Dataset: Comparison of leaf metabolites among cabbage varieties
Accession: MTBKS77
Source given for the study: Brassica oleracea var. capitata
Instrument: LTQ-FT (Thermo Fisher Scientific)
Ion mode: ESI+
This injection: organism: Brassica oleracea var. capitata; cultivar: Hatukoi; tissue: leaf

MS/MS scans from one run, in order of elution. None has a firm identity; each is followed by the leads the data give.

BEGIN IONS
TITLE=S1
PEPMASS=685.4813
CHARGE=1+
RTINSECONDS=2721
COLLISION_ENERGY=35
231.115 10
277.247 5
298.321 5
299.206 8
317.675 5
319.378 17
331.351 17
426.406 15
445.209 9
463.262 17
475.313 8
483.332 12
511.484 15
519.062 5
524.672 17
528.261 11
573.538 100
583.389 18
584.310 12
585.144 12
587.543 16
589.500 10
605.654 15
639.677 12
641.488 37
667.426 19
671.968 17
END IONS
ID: Ion formula probably C38H70O8P+. This scan alone may not settle the call. Some main peaks are unassigned, so the spectrum may be mixed.

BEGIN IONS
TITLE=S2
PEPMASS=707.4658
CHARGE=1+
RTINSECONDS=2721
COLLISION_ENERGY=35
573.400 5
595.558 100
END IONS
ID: Ion formula probably C38H69NaO8P+. Another ion of the same compound would help confirm this. Some main peaks are unassigned, so the spectrum may be mixed.

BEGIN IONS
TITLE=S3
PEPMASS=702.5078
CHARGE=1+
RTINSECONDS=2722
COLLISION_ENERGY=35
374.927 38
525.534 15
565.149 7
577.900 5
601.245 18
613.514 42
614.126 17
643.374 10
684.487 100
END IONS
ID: Ion formula probably C38H73NO8P+. Another ion of the same compound would help confirm this.
